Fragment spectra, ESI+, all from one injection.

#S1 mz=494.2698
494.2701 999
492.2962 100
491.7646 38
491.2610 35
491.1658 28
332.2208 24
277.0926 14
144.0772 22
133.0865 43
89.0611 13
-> Small ions: 144.0772 C5H10N3O2+, 133.0865 C6H13O3+. Often a marker: 133.0865 (polyethylene glycol unit); isomers are possible. RT 4.4 min.

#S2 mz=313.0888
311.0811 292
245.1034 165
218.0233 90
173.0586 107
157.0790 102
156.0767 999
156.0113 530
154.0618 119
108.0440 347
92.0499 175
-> Small ions: 156.0767 C6H10N3O2+, 92.0499 C6H6N+. RT 4.4 min.

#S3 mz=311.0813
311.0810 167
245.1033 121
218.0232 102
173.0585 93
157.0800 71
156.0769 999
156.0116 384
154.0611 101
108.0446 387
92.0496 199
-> [M+H]+ of C12H14N4O4S, probably Sulfadimethoxine, COc1cc(NS(=O)(=O)c2ccc(N)cc2)nc(OC)n1. Class: Benzene and substituted derivatives. (p = 0.79). RT 4.4 min.
Peak assignments: 311.0810 C12H15N4O4S+ (precursor); 245.1033 C12H13N4O2+ (H2O2S lost); 218.0232 C6H8N3O4S+ from *S(=O)(=O)Nc1cc(OC)nc(OC)n1; 156.0769 C6H10N3O2+ from *Nc1cc(OC)nc(OC)n1; 156.0116 C6H6NO2S+ from *S(=O)(=O)c1ccc(N)cc1; 154.0611 C6H8N3O2+ from *Nc1cc(OC)nc(OC)n1; 108.0446 C6H6NO+; 92.0496 C6H6N+ from *c1ccc(N)cc1
Ranked candidates for C12H14N4O4S [M+H]+: Sulfadimethoxine, COc1cc(NS(=O)(=O)c2ccc(N)cc2)nc(OC)n1, p=0.79; sulphamoprine, COc1cc(OC)nc(NS(=O)(=O)c2ccc(N)cc2)n1, p=0.09; Sulfadoxine, COc1ncnc(NS(=O)(=O)c2ccc(N)cc2)c1OC, p=0.05; other, p=0.07

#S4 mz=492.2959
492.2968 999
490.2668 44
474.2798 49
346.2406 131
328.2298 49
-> Tentative composition C27H42NO7+. This scan alone may not settle the call. RT 4.7 min.

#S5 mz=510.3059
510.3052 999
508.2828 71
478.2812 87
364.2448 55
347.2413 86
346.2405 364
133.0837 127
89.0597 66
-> Tentative composition C27H44NO8+. This scan alone may not settle the call. RT 4.7 min.

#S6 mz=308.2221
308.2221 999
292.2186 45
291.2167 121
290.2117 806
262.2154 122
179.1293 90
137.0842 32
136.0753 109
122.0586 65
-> Likely formula C18H29NO3 ([M+H]+, ion C18H30NO3+). This scan alone may not settle the call. (p = 0.92). RT 4.7 min.
Peak assignments: 308.2221 C18H30NO3+ (precursor); 290.2117 C18H28NO2+ (H2O lost); 136.0753 C8H10NO+
Ranked candidates for C18H29NO3 [M+H]+: 1-hydroxy-12-(5-hydroxy-6-methylpyridin-2-yl)dodecan-6-one, Cc1nc(CCCCCCC(=O)CCCCCO)ccc1O, p=0.05; 12-(4-hydroxyanilino)dodecanoic acid, O=C(O)CCCCCCCCCCCNc1ccc(O)cc1, p=0.03; O=C(O)CC1(CN2CC3(CCCCC3)CC2=O)CCCCC1, p=0.03; other, p=0.89

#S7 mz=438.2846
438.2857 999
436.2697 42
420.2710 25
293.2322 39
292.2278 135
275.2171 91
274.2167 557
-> Tentative composition C24H40NO6+. (p = 0.57). RT 4.8 min.
Peak assignments: 438.2857 C24H40NO6+ (precursor); 292.2278 C18H30NO2+; 274.2167 C18H28NO+

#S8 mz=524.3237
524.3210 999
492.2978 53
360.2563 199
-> The ion is C28H46NO8+. This scan alone may not settle the call. RT 5.0 min.

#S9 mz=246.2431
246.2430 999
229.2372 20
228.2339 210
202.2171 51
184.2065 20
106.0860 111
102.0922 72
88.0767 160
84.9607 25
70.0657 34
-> The ion is C14H32NO2+. This scan alone may not settle the call. (p = 0.98). RT 5.1 min.
Peak assignments: 246.2430 C14H32NO2+ (precursor); 202.2171 C12H28NO+ (C2H4O lost); 184.2065 C12H26N+ (C2H6O2 lost)

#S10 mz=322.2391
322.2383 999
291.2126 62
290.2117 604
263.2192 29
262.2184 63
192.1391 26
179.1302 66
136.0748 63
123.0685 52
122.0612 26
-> Tentatively methyl 12-(5-hydroxy-6-methyl-2-pyridinyl)dodecanoate, COC(=O)CCCCCCCCCCCc1ccc(O)c(C)n1 or a related isomer (C19H31NO3, [M+H]+). (p = 0.50). RT 5.3 min.
Peak assignments: 322.2383 C19H32NO3+ (precursor); 290.2117 C18H28NO2+ (CH4O lost); 192.1391 C12H18NO+; 179.1302 C11H17NO+•
Ranked candidates for C19H31NO3 [M+H]+: methyl 12-(5-hydroxy-6-methyl-2-pyridinyl)dodecanoate, COC(=O)CCCCCCCCCCCc1ccc(O)c(C)n1, p=0.27; other, p=0.73

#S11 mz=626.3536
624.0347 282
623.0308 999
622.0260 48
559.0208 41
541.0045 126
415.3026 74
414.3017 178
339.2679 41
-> Likely formula C32H51NO11 ([M+H]+, ion C32H52NO11+). Much of the strong signal is not assigned to this ion. RT 5.4 min.

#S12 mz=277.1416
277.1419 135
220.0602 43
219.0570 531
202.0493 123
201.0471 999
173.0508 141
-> The ion is C14H22NaO4+. This ion alone may not settle the call. Much of the strong signal is not assigned to this ion. RT 5.6 min.

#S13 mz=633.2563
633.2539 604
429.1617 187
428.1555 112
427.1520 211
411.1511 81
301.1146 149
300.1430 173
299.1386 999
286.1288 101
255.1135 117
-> Tentative composition C33H37N4O9+. (p = 0.66). RT 5.8 min.
Peak assignments: 633.2539 C33H37N4O9+ (precursor); 429.1617 C17H25N4O9+; 428.1555 C17H24N4O9+•; 427.1520 C22H23N2O7+; 411.1511 C17H23N4O8+; 301.1146 C11H17N4O6+; 299.1386 C17H19N2O3+; 286.1288 C13H20NO6+; 255.1135 C15H15N2O2+

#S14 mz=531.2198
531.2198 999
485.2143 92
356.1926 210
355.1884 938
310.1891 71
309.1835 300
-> Likely formula C26H36O10 ([M+Na]+, ion C26H36NaO10+). (p = 0.90). RT 6.0 min.
Peak assignments: 531.2198 C26H36NaO10+ (precursor); 485.2143 C25H34NaO8+ (CH2O2 lost); 355.1884 C20H28NaO4+; 309.1835 C19H26NaO2+

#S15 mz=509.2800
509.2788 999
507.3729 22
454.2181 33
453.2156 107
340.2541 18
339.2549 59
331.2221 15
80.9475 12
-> Tentative composition C29H43NaO4P+. This ion alone may not settle the call. RT 8.2 min.

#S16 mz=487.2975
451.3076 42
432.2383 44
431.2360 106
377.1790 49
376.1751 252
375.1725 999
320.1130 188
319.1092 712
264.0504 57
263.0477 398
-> Tentatively CC(C)(C)c1cc2c(c(C(C)(C)C)c1)OP(=O)(O)Oc1c(cc(C(C)(C)C)cc1C(C)(C)C)C2 (C29H43O4P, [M+H]+). Class: Organic phosphoric acids and derivatives. (p = 0.52). RT 8.2 min.
Peak assignments: 431.2360 C25H36O4P+ (C4H8 lost); 375.1725 C21H28O4P+; 319.1092 C17H20O4P+; 263.0477 C13H12O4P+
Ranked candidates for C29H43O4P [M+H]+: CC(C)(C)c1cc2c(c(C(C)(C)C)c1)OP(=O)(O)Oc1c(cc(C(C)(C)C)cc1C(C)(C)C)C2, p=0.52; CC(C)(C)c1ccc2c(C(C)(C)C)c1Cc1c(C(C)(C)C)ccc(c1C(C)(C)C)OP(=O)(O)O2, p=0.04; COP1(=O)Oc2c(cc(C(C)(C)C)cc2C(C)(C)C)-c2cc(C(C)(C)C)cc(C(C)(C)C)c2O1, p=0.04; CC(C)(C)c1cc2c(c(C(C)(C)C)c1)Cc1c(cc(C(C)(C)C)cc1C(C)(C)C)OP(=O)(O)O2, p=0.04; other, p=0.36

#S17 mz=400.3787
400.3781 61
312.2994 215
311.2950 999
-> Tentative composition C24H50NO3+. (p = 0.86). RT 8.3 min.
Peak assignments: 400.3781 C24H50NO3+ (precursor); 311.2950 C20H39O2+ (C4H11NO lost)
Ranked candidates for C24H50NO3 [M]+: 2-hydroxyethyl-dimethyl-(2-octadecanoyloxyethyl)azanium, CCCCCCCCCCCCCCCCCC(=O)OCC[N+](C)(C)CCO, p=0.45; other, p=0.55

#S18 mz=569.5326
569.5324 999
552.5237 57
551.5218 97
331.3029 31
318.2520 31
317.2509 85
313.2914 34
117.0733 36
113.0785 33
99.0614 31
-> Neutral losses: H2O to 551.5218. RT 8.9 min.

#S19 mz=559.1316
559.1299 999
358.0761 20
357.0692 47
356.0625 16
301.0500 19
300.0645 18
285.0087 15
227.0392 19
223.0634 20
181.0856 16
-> Reads as siloxane background ion. This scan alone may not settle the call. (p = 0.93). RT 9.0 min.

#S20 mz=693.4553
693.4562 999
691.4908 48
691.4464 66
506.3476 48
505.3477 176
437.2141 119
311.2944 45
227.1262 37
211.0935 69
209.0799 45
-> The ion is C37H66NaO10+. This scan alone may not settle the call. RT 9.5 min.

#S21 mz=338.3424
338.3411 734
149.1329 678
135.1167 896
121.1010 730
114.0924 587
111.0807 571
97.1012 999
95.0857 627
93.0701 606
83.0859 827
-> Likely formula C22H43NO ([M+H]+, ion C22H44NO+). Class: Fatty Acyls. (p = 0.97). RT 9.7 min.
Peak assignments: 338.3411 C22H44NO+ (precursor); 149.1329 C11H17+; 135.1167 C10H15+; 121.1010 C9H13+; 114.0924 C6H12NO+; 111.0807 C7H11O+; 97.1012 C7H13+; 95.0857 C7H11+; 93.0701 C7H9+; 83.0859 C6H11+

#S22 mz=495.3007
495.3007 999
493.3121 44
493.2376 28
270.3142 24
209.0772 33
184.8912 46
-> Tentative composition C33H39N2O2+. This scan alone may not settle the call. RT 9.8 min.

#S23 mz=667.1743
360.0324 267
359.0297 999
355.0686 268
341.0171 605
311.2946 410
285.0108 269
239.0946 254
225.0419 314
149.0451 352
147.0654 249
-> Reads as siloxane background ion. (p = 0.95). RT 10.1 min.

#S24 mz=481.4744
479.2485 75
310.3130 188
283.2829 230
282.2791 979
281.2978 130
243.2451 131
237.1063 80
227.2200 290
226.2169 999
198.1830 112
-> Formula candidates: C30H61N2O2+ 0.13. RT 10.5 min.

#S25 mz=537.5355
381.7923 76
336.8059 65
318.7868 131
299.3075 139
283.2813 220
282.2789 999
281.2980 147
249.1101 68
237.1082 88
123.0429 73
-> Tentatively N-[2-(hexadecanoylamino)ethyl]hexadecanamide, CCCCCCCCCCCCCCCC(=O)NCCNC(=O)CCCCCCCCCCCCCCC or a related isomer (C34H68N2O2, [M+H]+). Class: Fatty Acyls. (p = 0.61). RT 10.7 min.
Peak assignments: 282.2789 C18H36NO+
Ranked candidates for C34H68N2O2 [M+H]+: N-[2-(hexadecanoylamino)ethyl]hexadecanamide, CCCCCCCCCCCCCCCC(=O)NCCNC(=O)CCCCCCCCCCCCCCC, p=0.61; other, p=0.39

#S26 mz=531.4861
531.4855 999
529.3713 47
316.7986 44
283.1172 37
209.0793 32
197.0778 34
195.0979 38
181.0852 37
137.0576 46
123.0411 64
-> The ion is C32H64N2NaO2+. This ion alone may not settle the call. RT 11.2 min.

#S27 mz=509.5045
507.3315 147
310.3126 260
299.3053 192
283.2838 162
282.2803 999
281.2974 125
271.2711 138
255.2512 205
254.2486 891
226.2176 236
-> Likely formula C32H64N2O2 ([M+H]+, ion C32H65N2O2+). This scan alone may not settle the call. (p = 0.88). RT 11.2 min.
Peak assignments: 299.3053 C18H39N2O+; 282.2803 C18H36NO+; 254.2486 C16H32NO+; 226.2176 C14H28NO+

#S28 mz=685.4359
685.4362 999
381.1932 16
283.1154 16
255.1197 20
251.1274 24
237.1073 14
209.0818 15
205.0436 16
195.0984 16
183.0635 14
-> The ion is C42H63NaO4P+. This ion alone may not settle the call. RT 11.9 min.

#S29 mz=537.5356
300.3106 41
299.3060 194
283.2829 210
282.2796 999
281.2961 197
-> Tentatively N-[2-(hexadecanoylamino)ethyl]hexadecanamide, CCCCCCCCCCCCCCCC(=O)NCCNC(=O)CCCCCCCCCCCCCCC or a related isomer (C34H68N2O2, [M+H]+). Class: Fatty Acyls. (p = 0.68). RT 12.0 min.
Peak assignments: 299.3060 C18H39N2O+; 282.2796 C18H36NO+; 281.2961 C18H37N2+
Ranked candidates for C34H68N2O2 [M+H]+: N-[2-(hexadecanoylamino)ethyl]hexadecanamide, CCCCCCCCCCCCCCCC(=O)NCCNC(=O)CCCCCCCCCCCCCCC, p=0.68; other, p=0.32

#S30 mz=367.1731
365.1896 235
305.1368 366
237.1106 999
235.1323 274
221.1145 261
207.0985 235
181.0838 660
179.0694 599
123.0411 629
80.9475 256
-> Tentative composition C17H28NaO7+. The call may need more than this one scan. (p = 0.67). RT 12.0 min.
Peak assignments: 305.1368 C15H22NaO5+ (C2H6O2 lost); 237.1106 C11H18NaO4+; 235.1323 C14H19O3+; 221.1145 C11H18NaO3+; 207.0985 C10H16NaO3+; 181.0838 C8H14NaO3+; 123.0411 C5H8NaO2+

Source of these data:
Source: Homo sapiens
Acquired on: maXis
Preparation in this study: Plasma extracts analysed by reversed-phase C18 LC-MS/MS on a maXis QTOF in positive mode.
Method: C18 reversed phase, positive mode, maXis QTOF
Material: blood plasma
Data set: ONR - Human-Plasma - QTOF
